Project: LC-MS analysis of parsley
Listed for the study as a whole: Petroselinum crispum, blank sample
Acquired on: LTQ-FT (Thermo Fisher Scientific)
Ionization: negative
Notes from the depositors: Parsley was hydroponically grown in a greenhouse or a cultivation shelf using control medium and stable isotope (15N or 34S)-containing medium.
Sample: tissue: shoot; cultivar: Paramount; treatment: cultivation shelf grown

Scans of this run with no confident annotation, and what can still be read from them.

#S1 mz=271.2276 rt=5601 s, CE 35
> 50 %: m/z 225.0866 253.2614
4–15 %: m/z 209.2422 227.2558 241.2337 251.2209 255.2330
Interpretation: Ion formula probably C16H31O3-. Much of the strong signal is not assigned to this ion.

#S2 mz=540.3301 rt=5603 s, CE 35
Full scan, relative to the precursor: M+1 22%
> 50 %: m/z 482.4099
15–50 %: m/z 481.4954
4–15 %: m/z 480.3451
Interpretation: Ion formula probably C25H51NO9P-. Much of the strong signal is not assigned to this ion.

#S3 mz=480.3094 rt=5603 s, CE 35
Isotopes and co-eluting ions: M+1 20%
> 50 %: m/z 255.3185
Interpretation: Ion formula probably C25H42N3O6-. This scan alone may not settle the call. Much of the strong signal is not assigned to this ion.

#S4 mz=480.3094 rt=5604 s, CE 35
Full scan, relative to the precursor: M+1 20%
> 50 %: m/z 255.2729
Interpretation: Ion formula probably C25H42N3O6-. This scan alone may not settle the call. Much of the strong signal is not assigned to this ion.

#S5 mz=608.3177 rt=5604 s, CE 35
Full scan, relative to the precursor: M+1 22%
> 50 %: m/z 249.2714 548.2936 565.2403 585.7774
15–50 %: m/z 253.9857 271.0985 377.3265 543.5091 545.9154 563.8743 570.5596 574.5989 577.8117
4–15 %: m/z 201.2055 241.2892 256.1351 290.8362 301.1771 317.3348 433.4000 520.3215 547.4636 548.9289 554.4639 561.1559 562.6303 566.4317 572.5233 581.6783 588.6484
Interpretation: Ion formula probably C26H52NNaO11P-. Another ion of the same compound would help confirm this. Much of the strong signal is not assigned to this ion.

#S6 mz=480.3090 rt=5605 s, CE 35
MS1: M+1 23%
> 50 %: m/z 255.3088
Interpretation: Ion formula probably C25H42N3O6-. This scan alone may not settle the call. Much of the strong signal is not assigned to this ion.

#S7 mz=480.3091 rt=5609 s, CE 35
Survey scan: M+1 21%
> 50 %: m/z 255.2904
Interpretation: Ion formula probably C25H42N3O6-. This scan alone may not settle the call. Much of the strong signal is not assigned to this ion.

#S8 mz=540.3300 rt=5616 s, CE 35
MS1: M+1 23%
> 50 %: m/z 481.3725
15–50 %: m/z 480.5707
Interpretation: Ion formula probably C25H51NO9P-. This scan alone may not settle the call. Much of the strong signal is not assigned to this ion.

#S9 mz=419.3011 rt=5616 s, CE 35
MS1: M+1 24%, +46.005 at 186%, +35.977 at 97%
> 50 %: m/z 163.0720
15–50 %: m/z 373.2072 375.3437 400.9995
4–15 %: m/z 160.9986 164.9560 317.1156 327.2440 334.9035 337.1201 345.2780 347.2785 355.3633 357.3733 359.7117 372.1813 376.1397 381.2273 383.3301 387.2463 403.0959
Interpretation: Ion formula probably C22H43O7-. This scan alone may not settle the call. Much of the strong signal is not assigned to this ion.

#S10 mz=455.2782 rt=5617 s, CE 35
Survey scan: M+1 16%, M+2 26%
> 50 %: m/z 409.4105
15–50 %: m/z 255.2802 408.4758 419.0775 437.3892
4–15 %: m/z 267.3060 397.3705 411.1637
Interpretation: Ion formula probably C22H44ClO7-. Another ion of the same compound would help confirm this. Much of the strong signal is not assigned to this ion.

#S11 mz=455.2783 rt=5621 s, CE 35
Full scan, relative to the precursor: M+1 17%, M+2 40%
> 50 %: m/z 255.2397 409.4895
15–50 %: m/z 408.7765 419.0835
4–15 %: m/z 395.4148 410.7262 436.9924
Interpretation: Ion formula probably C22H44ClO7-. Another ion of the same compound would help confirm this. Much of the strong signal is not assigned to this ion.

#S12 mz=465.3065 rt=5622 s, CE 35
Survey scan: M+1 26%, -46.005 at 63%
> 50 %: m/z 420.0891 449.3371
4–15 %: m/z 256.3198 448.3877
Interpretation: Ion formula probably C23H45O9-. Another ion of the same compound would help confirm this. Much of the strong signal is not assigned to this ion.

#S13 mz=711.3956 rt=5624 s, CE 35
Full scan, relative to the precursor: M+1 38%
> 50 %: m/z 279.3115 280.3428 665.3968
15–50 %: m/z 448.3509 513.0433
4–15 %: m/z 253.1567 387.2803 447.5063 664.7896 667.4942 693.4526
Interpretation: Ion formula probably C37H59O13-. Much of the strong signal is not assigned to this ion.

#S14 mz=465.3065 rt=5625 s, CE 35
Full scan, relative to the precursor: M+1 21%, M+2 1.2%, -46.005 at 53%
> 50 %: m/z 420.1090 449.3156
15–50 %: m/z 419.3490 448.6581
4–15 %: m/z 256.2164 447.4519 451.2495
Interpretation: Ion formula probably C23H45O9-. Another ion of the same compound would help confirm this. Much of the strong signal is not assigned to this ion.

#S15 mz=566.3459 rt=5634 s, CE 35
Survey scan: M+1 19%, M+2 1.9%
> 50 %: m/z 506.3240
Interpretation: Ion formula probably C27H53NO9P-. Confidence 0.59.
Assigned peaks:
- 506.3240 = C25H49NO7P- loss of C2H4O2

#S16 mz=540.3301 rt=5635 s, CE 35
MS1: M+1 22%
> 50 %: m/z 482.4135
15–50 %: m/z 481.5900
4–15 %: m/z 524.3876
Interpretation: Ion formula probably C25H51NO9P-. This scan alone may not settle the call. Much of the strong signal is not assigned to this ion.
